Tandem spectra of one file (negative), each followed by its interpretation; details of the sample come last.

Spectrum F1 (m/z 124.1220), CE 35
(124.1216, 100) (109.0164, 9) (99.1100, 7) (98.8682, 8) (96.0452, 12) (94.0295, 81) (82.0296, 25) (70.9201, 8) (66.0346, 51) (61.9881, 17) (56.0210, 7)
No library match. Formula: undetermined. The spectrum may be mixed. It comes off at 608 s.

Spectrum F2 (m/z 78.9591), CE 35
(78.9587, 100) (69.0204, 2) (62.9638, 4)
Tentative composition CClO2-. A better scan would help confirm this. It comes off at 608 s.

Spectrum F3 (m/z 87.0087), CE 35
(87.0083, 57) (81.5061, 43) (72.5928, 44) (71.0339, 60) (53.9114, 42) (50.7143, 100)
Ion formula C3H3O3-; adduct and structure open. A better scan would help confirm this. Some main peaks are unassigned, so the spectrum may be mixed. It comes off at 610 s.

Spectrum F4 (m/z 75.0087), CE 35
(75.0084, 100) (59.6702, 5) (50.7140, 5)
Ion formula C2H3O3-; adduct and structure open. A better scan would help confirm this. It comes off at 610 s.

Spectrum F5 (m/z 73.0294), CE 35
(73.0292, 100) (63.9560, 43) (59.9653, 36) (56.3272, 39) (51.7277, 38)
Ion formula C3H5O2-; adduct and structure open. Possibly formed in the source. It comes off at 610 s.

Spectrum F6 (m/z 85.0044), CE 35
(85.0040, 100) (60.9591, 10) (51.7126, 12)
Ion formula C2HN2O2-; adduct and structure open. A better scan would help confirm this. It comes off at 611 s.

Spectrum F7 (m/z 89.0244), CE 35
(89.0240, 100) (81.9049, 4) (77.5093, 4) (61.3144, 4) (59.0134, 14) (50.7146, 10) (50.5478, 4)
Ion formula C3H5O3-; adduct and structure open. A better scan would help confirm this. It comes off at 611 s.

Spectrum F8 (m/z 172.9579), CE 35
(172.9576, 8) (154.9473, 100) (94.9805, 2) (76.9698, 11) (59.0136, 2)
Likely inorganic or metal-containing ion. A better scan would help confirm this. It comes off at 611 s.

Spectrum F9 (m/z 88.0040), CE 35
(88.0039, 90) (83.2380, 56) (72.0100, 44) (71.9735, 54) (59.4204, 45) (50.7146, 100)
Ion formula C2H2NO3-; adduct and structure open. A better scan would help confirm this. Some main peaks are unassigned, so the spectrum may be mixed. It comes off at 612 s.

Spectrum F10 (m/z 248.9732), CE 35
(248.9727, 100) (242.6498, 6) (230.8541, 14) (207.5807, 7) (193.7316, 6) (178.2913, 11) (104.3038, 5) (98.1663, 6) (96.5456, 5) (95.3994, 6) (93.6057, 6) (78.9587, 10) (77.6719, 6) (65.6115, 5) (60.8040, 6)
Likely inorganic or metal-containing ion. A better scan would help confirm this. It comes off at 612 s.

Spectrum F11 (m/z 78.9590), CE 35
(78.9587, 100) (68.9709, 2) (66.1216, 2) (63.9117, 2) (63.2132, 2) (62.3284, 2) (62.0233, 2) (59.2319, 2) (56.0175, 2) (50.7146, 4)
Tentative composition CClO2-. A better scan would help confirm this. It comes off at 613 s.

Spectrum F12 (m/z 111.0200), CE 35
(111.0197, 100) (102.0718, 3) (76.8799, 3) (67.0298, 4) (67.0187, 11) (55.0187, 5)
Ion formula C4H3N2O2-; adduct and structure open. It comes off at 613 s.

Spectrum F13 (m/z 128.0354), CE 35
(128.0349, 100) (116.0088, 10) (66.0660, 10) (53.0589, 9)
Ion formula C5H6NO3-; adduct and structure open. It comes off at 613 s.

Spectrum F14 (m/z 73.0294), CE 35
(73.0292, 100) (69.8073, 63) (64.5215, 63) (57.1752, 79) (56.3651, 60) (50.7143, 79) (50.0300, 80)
Ion formula C3H5O2-; adduct and structure open. Possibly formed in the source. Some main peaks are unassigned, so the spectrum may be mixed. It comes off at 615 s.

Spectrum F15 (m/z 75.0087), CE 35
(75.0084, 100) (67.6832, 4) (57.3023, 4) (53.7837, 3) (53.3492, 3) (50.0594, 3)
Ion formula C2H3O3-; adduct and structure open. A better scan would help confirm this. It comes off at 615 s.

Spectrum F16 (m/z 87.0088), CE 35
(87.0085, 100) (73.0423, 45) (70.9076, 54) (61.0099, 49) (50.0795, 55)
Ion formula C3H3O3-; adduct and structure open. Some main peaks are unassigned, so the spectrum may be mixed. It comes off at 615 s.

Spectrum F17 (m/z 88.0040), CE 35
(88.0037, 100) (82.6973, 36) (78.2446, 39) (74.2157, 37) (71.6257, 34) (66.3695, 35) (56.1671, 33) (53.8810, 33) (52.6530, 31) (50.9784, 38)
Ion formula C2H2NO3-; adduct and structure open. A better scan would help confirm this. Some main peaks are unassigned, so the spectrum may be mixed. It comes off at 617 s.

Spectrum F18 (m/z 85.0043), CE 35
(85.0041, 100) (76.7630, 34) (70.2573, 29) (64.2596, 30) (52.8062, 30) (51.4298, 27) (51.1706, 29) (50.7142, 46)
Ion formula C2HN2O2-; adduct and structure open. A better scan would help confirm this. Some main peaks are unassigned, so the spectrum may be mixed. It comes off at 617 s.

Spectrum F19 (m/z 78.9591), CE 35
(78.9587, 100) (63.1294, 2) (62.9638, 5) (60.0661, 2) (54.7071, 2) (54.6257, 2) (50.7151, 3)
Tentative composition CClO2-. A better scan would help confirm this. It comes off at 617 s.

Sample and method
Source: Homo sapiens
Acquired on: Thermo Orbitrap Fusion Lumos Tribrid
Preparation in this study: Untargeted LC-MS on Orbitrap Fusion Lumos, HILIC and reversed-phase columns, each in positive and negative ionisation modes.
Method: HILIC negative mode
Material: pre-infusion CD19 CAR-T cells
Clinical group: leukemia
Sample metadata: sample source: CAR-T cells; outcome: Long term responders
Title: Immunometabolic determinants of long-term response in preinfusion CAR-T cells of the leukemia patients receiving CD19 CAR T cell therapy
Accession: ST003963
